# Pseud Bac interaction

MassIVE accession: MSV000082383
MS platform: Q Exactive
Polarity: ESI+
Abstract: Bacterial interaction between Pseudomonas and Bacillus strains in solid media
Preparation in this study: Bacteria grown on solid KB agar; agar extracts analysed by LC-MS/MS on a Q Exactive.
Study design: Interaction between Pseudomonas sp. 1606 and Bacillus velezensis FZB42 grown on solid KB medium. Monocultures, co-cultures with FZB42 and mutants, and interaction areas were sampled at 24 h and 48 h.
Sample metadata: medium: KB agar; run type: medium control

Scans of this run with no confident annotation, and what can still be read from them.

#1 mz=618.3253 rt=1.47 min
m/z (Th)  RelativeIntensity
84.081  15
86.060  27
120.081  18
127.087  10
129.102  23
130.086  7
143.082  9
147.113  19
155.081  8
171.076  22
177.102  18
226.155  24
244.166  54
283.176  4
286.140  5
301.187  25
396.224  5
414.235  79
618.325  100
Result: [M+H]+ of C29H43N7O8; probably NCCCCC(NC(=O)C1CCCN1C(=O)CNC(=O)C1CC(O)CN1C(=O)C(Cc1ccccc1)NC(=O)CN)C(=O)O or a near isomer. Likely class: Carboxylic acids and derivatives. Confidence 0.75.
Ranked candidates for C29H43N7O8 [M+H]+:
NCCCCC(NC(=O)C1CCCN1C(=O)CNC(=O)C1CC(O)CN1C(=O)C(Cc1ccccc1)NC(=O)CN)C(=O)O, p=0.75
something else, p=0.25
Annotated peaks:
618.325: precursor
414.235: C18H32N5O6+
396.224: C18H30N5O5+
301.187: C13H25N4O4+
244.166: C11H22N3O3+
226.155: C11H20N3O2+
177.102: C10H13N2O+
171.076: C7H11N2O3+
155.081: C7H11N2O2+
147.113: C6H15N2O2+
143.082: C6H11N2O2+
130.086: C6H12NO2+
129.102: C6H13N2O+
127.087: C6H11N2O+
120.081: C8H10N+
86.060: C4H8NO+
84.081: C5H10N+

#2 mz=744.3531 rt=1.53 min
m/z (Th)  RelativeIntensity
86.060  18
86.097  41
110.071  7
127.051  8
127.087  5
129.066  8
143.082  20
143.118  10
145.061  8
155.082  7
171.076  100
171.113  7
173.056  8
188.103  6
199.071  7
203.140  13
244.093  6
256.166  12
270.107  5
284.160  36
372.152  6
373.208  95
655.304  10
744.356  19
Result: Tentative composition C30H50N9O13+. Confidence 0.58.
Annotated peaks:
744.356: precursor
655.304: C27H43N8O11+ (loss of C3H7NO2)
284.160: C13H22N3O4+
256.166: C12H22N3O3+
203.140: C9H19N2O3+
199.071: C8H11N2O4+
188.103: C7H14N3O3+
173.056: C6H9N2O4+
171.113: C8H15N2O2+
171.076: C7H11N2O3+
155.082: C7H11N2O2+
145.061: C5H9N2O3+
143.118: C7H15N2O+
143.082: C6H11N2O2+
129.066: C5H9N2O2+
127.087: C6H11N2O+
127.051: C5H7N2O2+
110.071: C5H8N3+
86.097: C5H12N+
86.060: C4H8NO+

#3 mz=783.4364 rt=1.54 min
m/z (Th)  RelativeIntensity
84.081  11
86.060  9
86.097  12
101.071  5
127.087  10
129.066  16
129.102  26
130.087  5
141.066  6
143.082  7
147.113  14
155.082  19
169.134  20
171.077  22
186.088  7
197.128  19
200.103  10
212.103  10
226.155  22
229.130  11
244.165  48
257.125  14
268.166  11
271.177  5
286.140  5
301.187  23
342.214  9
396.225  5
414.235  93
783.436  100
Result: Tentative composition C34H59N10O11+. Confidence 0.50.
Annotated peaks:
783.436: precursor
271.177: C12H23N4O3+
268.166: C13H22N3O3+
244.165: C11H22N3O3+
229.130: C9H17N4O3+
226.155: C11H20N3O2+
212.103: C9H14N3O3+
200.103: C8H14N3O3+
197.128: C10H17N2O2+
186.088: C7H12N3O3+
171.077: C7H11N2O3+
169.134: C9H17N2O+
155.082: C7H11N2O2+
147.113: C6H15N2O2+
143.082: C6H11N2O2+
141.066: C6H9N2O2+
130.087: C6H12NO2+
129.102: C6H13N2O+
129.066: C5H9N2O2+
127.087: C6H11N2O+
101.071: C4H9N2O+
86.097: C5H12N+
86.060: C4H8NO+
84.081: C5H10N+

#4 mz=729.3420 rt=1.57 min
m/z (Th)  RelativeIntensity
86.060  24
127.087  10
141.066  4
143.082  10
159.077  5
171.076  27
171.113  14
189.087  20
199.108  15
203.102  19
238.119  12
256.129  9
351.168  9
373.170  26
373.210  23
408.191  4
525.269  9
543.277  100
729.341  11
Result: C30H49N8O13+; most likely C30H48N8O13 as [M+H]+. No structure assigned. A better scan would help confirm this. Confidence 0.76.
Annotated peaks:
729.341: precursor
238.119: C11H16N3O3+
203.102: C8H15N2O4+
199.108: C9H15N2O3+
189.087: C7H13N2O4+
171.113: C8H15N2O2+
171.076: C7H11N2O3+
159.077: C6H11N2O3+
143.082: C6H11N2O2+
141.066: C6H9N2O2+
127.087: C6H11N2O+
86.060: C4H8NO+

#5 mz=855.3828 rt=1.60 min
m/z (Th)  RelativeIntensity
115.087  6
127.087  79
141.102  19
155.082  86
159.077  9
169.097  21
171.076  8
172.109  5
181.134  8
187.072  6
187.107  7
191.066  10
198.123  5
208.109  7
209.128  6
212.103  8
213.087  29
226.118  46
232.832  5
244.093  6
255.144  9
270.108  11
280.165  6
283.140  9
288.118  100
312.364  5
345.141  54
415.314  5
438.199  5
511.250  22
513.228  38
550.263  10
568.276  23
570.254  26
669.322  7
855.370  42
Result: Fragments with one fitting formula: 171.076 C7H11N2O3+, 155.082 C7H11N2O2+, 115.087 C5H11N2O+. No formula scored well. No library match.

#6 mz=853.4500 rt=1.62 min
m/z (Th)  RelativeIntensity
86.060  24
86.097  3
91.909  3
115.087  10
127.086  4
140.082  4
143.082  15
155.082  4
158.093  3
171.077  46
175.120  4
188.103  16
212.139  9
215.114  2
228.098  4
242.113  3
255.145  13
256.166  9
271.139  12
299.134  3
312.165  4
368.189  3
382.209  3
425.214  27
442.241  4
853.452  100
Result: Tentative composition C36H61N12O12+. Confidence 0.63.
Annotated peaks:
853.452: precursor
256.166: C12H22N3O3+
215.114: C8H15N4O3+
212.139: C10H18N3O2+
188.103: C7H14N3O3+
175.120: C6H15N4O2+
171.077: C7H11N2O3+
158.093: C6H12N3O2+
155.082: C7H11N2O2+
143.082: C6H11N2O2+
140.082: C6H10N3O+
127.086: C6H11N2O+
115.087: C5H11N2O+
86.097: C5H12N+
86.060: C4H8NO+

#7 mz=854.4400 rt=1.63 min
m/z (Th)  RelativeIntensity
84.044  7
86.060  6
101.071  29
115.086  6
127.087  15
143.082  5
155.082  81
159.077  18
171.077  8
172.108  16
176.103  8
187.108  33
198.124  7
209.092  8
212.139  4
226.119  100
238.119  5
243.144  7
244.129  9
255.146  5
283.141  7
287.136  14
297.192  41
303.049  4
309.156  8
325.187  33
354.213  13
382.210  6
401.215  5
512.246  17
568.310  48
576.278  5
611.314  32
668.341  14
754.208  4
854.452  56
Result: Fragments with one fitting formula: 127.087 C6H11N2O+, 115.086 C5H11N2O+, 101.071 C4H9N2O+, 86.060 C4H8NO+, 84.044 C4H6NO+. No formula scored well. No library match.

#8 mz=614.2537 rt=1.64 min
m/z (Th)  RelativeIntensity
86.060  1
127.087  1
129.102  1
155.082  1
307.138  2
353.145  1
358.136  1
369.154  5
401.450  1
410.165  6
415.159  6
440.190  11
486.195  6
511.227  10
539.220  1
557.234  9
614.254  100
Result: C26H37N7NaO9+; most likely C26H37N7O9 as [M+Na]+. No structure assigned. Confidence 0.80.
Ranked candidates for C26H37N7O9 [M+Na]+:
CC(NC(=O)CNC(=O)C1CC(O)CN1C(=O)C(Cc1ccccc1)NC(=O)CN)C(=O)NC(C)C(=O)NCC(=O)O (in silico), p=0.13
something else, p=0.87
Annotated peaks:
614.254: precursor
539.220: C24H32N6NaO7+ (loss of C2H5NO2)
155.082: C7H11N2O2+
129.102: C6H13N2O+
127.087: C6H11N2O+
86.060: C4H8NO+
